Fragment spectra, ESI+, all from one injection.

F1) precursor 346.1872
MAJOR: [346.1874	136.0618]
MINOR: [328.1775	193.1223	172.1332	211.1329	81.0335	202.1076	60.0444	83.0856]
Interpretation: Tentative formulas, best first: C17H24N5O3+ 0.76. If right, neutral C17H23N5O3, [M+H]+. Under C17H24N5O3+: fragments: 328.1775 C17H22N5O2+, 211.1329 C12H19O3+, 193.1223 C12H17O2+, 172.1332 C9H18NO2+, 136.0618 C5H6N5+, 83.0856 C6H11+, 81.0335 C5H5O+, 60.0444 C2H6NO+. Mass differences fit H2O to 328.1775. Retention 189 s. CE 30.

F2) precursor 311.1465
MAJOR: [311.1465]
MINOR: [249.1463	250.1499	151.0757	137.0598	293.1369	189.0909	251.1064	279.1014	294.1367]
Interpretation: C14H24NaO6+; most likely C14H24O6 as [M+Na]+. No structure assigned. Confidence 0.71. Retention 191 s. CE 30.
Fragment ions: 137.0598 = C8H9O2+ (loss of C6H15NaO4) | 151.0757 = C9H11O2+ (loss of C5H13NaO4) | 189.0909 = C12H13O2+ (loss of C2H11NaO4) | 249.1463 = C13H22NaO3+ (loss of CH2O3) | 293.1369 = C14H22NaO5+ (loss of H2O) | 311.1465 = precursor

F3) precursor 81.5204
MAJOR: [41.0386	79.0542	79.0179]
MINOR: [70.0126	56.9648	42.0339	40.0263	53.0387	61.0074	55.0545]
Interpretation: No annotation. The spectrum may be mixed. Retention 192 s. CE 30.

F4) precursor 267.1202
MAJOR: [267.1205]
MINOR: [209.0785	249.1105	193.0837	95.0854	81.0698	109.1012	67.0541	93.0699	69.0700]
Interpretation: Tentative composition C12H20NaO5+. Confidence 0.53. Retention 188 s. CE 30.
Fragment ions: 67.0541 = C5H7+ | 69.0700 = C5H9+ (loss of C7H11NaO5) | 81.0698 = C6H9+ (loss of C6H11NaO5) | 93.0699 = C7H9+ (loss of C5H11NaO5) | 95.0854 = C7H11+ (loss of C5H9NaO5) | 109.1012 = C8H13+ (loss of C4H7NaO5) | 193.0837 = C9H14NaO3+ (loss of C3H6O2) | 209.0785 = C9H14NaO4+ (loss of C3H6O) | 249.1105 = C12H18NaO4+ (loss of H2O) | 267.1205 = precursor

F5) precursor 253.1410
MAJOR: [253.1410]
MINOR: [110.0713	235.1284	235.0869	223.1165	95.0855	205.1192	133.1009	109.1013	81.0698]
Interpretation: Small ions: 110.0713 C5H8N3+, 109.1013 C8H13+, 95.0855 C7H11+, 81.0698 C6H9+. Possible markers: 110.0713 (histidine immonium). Retention 188 s. CE 30.

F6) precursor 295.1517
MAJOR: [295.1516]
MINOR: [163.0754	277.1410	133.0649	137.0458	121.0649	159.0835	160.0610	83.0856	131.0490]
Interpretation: Tentative composition C14H24NaO5+. This ion alone may not settle the call. Confidence 0.85. Retention 188 s. CE 30.
Fragment ions: 83.0856 = C6H11+ | 121.0649 = C8H9O+ (loss of C6H15NaO4) | 131.0490 = C9H7O+ (loss of C5H17NaO4) | 133.0649 = C9H9O+ (loss of C5H15NaO4) | 277.1410 = C14H22NaO4+ (loss of H2O) | 295.1516 = precursor

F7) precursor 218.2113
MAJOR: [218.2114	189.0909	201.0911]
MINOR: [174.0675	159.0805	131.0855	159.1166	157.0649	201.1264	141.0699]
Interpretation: Ion formula C12H28NO2+; adduct and structure open. A better scan would help confirm this. Much of the strong signal is not assigned to this ion. Retention 187 s. CE 30.

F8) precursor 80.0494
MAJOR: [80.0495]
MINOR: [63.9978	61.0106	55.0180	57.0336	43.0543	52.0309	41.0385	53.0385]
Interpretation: Tentative composition C5H6N+. Retention 190 s. CE 30.

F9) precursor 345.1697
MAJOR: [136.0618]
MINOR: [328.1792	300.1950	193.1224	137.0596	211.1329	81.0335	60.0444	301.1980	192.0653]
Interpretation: Ion formula C20H25O5+; adduct and structure open. A better scan would help confirm this. Much of the strong signal is not assigned to this ion. Retention 188 s. CE 30.

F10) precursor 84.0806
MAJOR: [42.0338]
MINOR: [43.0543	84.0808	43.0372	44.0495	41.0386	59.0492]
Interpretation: C5H10N+; most likely C5H9N as [M+H]+. No structure assigned. Likely class: Organonitrogen compounds. Confidence 0.88. Retention 187 s. CE 30.
Fragment ions: 41.0386 = C3H5+ (loss of C2H5N) | 42.0338 = C2H4N+ (loss of C3H6) | 43.0543 = C3H7+ (loss of C2H3N) | 44.0495 = C2H6N+ (loss of C3H4) | 84.0808 = precursor
Possible structures for C5H9N [M+H]+ (probability): Isovaleronitrile, CC(C)CC#N 0.32 | none of these 0.68

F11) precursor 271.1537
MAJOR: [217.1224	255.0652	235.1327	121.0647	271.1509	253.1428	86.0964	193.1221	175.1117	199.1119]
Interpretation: Mass differences fit H2O to 253.1428, 2 H2O to 235.1327, 3 H2O to 217.1224. Small ions: 121.0647 C8H9O+, 86.0964 C5H12N+. Possible markers: 86.0964 (leucine or isoleucine immonium). Retention 192 s. CE 30.

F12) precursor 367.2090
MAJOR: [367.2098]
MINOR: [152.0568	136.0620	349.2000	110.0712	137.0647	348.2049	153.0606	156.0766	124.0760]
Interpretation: Ion formula C18H32NaO6+; adduct and structure open. This ion alone may not settle the call. Retention 192 s. CE 30.

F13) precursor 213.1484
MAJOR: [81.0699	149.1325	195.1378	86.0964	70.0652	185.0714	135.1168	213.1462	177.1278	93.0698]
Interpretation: Mass differences fit H2O to 195.1378, 2 H2O to 177.1278, CH2O2 + H2O to 149.1325. Small ions: 149.1325 C11H17+, 135.1168 C10H15+, 93.0698 C7H9+, 81.0699 C6H9+. Retention 189 s. CE 30.

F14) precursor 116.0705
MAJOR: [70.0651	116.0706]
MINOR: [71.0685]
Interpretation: Tentatively Proline, O=C(O)C1CCCN1 (C5H9NO2, [M+H]+). Confidence 0.54. Retention 188 s. CE 30.
Fragment ions: 70.0651 = C4H8N+ (loss of CH2O2) | 116.0706 = precursor
Possible structures for C5H9NO2 [M+H]+ (probability): Proline, O=C(O)C1CCCN1 0.54 | none of these 0.46

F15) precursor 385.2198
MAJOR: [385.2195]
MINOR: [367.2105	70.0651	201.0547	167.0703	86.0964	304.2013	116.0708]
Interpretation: Mass differences fit H2O to 367.2105. Small ions: 116.0708 C5H10NO2+, 86.0964 C5H12N+, 70.0651 C4H8N+. Possible markers: 86.0964 (leucine or isoleucine immonium), 70.0651 (proline immonium). Retention 192 s. CE 30.

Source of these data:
Species: Medicago sativa (alfalfa silage)
Acquired on: Thermo Orbitrap Exploris 120
Material: alfalfa silage
Treatment: no inoculation (water spray control)
Method: positive mode
Sample metadata: chromatography: Reversed phase; Phenomenex Kinetex HILIC (50 x 2.1 mm, 2.6 μm); factor: No inoculation
Dataset: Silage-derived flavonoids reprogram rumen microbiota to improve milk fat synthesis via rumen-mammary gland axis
